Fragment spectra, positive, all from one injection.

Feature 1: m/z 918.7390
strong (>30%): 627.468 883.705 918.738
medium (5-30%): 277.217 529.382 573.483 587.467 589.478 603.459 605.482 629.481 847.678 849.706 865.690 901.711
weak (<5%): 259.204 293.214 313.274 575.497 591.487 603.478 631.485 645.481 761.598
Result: Best ion formula, uncertain: C55H100NO9+. It comes off at 7.2 min.
Peak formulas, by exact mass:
m/z 277.217 C18H29O2+
m/z 313.274 C19H37O3+
m/z 587.467 C37H63O5+
m/z 603.459 C37H63O6+
m/z 605.482 C37H65O6+
m/z 627.468 C35H65NO8+•
m/z 629.481 C39H65O6+
m/z 761.598 C46H81O8+ (C9H19NO lost)
m/z 847.678 C55H91O6+ (H9NO3 lost)
m/z 865.690 C55H93O7+ (2 H2O + NH3 lost)
m/z 883.705 C55H95O8+ (H2O + NH3 lost)
m/z 901.711 C55H97O9+ (NH3 lost)
m/z 918.738 C55H100NO9+ precursor

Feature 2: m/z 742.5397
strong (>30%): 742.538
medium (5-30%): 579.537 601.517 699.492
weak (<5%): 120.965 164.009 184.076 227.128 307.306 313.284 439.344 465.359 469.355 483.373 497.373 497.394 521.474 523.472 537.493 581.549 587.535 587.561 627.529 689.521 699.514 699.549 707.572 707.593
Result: Best ion formula, uncertain: C41H77NO8P+. Class: Glycerophospholipids. It comes off at 7.2 min.
Peak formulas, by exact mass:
m/z 184.076 C12H10NO+
m/z 227.128 C12H19O4+
m/z 439.344 C26H47O5+
m/z 465.359 C28H49O5+
m/z 497.394 C26H58O6P+
m/z 523.472 C33H63O4+
m/z 537.493 C37H63NO+•
m/z 579.537 C37H71O4+ (C4H6NO4P lost)
m/z 581.549 C37H73O4+ (C4H4NO4P lost)
m/z 601.517 C39H69O4+ (C2H8NO4P lost)
m/z 699.492 C39H72O8P+ (C2H5N lost)
m/z 742.538 C41H77NO8P+ precursor

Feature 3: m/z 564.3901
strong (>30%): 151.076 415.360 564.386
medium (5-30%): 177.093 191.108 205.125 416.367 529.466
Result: Tentative formulas, best first: C32H54NO7+, score 0.55. If C32H54NO7+: fragment formulas: 415.360 C28H47O2+, 191.108 C12H15O2+, 177.093 C11H13O2+, 151.076 C9H11O2+. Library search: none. It comes off at 7.3 min.

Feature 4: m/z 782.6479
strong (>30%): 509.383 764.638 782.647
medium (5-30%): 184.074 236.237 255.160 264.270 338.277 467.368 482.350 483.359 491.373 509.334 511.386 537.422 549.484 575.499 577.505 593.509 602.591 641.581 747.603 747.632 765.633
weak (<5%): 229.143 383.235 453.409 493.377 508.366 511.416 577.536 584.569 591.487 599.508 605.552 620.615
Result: C46H88NO8+; most likely C46H87NO8 as [M+H]+. No structure assigned. It comes off at 7.4 min.
Peak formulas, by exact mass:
m/z 184.074 C9H12O4+•
m/z 229.143 C12H21O4+
m/z 236.237 C16H30N+
m/z 255.160 C14H23O4+
m/z 264.270 C18H34N+
m/z 482.350 C27H48NO6+
m/z 483.359 C27H49NO6+•
m/z 509.383 C30H53O6+
m/z 577.505 C33H69O7+
m/z 602.591 C40H76NO2+ (C6H12O6 lost)
m/z 605.552 C39H73O4+ (C7H15NO4 lost)
m/z 620.615 C44H78N+ (C2H10O8 lost)
m/z 764.638 C46H86NO7+ (H2O lost)
m/z 782.647 C46H88NO8+ precursor

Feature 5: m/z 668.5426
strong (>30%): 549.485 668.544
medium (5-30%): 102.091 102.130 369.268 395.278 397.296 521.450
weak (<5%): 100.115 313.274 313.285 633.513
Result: Best ion formula, uncertain: C39H74NO7+. It comes off at 7.4 min.
Peak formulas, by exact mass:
m/z 313.274 C19H37O3+
m/z 395.278 C23H39O5+
m/z 397.296 C23H41O5+
m/z 549.485 C35H65O4+ (C4H9NO3 lost)
m/z 633.513 C39H69O6+ (H2O + NH3 lost)
m/z 668.544 C39H74NO7+ precursor

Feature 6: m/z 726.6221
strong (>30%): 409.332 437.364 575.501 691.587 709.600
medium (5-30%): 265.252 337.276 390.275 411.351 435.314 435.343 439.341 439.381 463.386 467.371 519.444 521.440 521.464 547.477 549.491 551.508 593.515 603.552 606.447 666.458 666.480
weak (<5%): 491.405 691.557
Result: Best ion formula, uncertain: C43H84NO7+. It comes off at 7.4 min.
Peak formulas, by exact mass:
m/z 265.252 C18H33O+
m/z 337.276 C21H37O3+
m/z 390.275 C24H38O4+•
m/z 409.332 C25H45O4+
m/z 437.364 C27H49O4+
m/z 439.341 C26H47O5+
m/z 439.381 C27H51O4+
m/z 467.371 C28H51O5+
m/z 521.440 C29H61O7+
m/z 549.491 C35H65O4+ (C8H19NO3 lost)
m/z 551.508 C35H67O4+ (C8H17NO3 lost)
m/z 593.515 C37H69O5+ (C6H15NO2 lost)
m/z 691.587 C43H79O6+ (H2O + NH3 lost)
m/z 709.600 C43H81O7+ (NH3 lost)

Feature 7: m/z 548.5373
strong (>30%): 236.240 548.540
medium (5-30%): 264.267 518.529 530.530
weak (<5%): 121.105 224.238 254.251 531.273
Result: Best ion formula, uncertain: C36H70NO2+. This ion alone may not settle the call. It comes off at 7.4 min.
Peak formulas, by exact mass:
m/z 224.238 C15H30N+
m/z 264.267 C18H34N+
m/z 518.529 C35H68NO+ (CH2O lost)
m/z 530.530 C36H68NO+ (H2O lost)
m/z 548.540 C36H70NO2+ precursor

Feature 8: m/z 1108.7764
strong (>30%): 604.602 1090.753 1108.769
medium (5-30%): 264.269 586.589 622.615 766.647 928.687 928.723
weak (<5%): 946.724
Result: Ion formula C58H110NO18+; adduct and structure open. It comes off at 7.5 min.

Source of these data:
Run type: pooled QC
Method: positive ion mode
Project: Metabolomics Workbench ST000675 - GNPS - Effects of rosiglitazone treatment on lipid composition
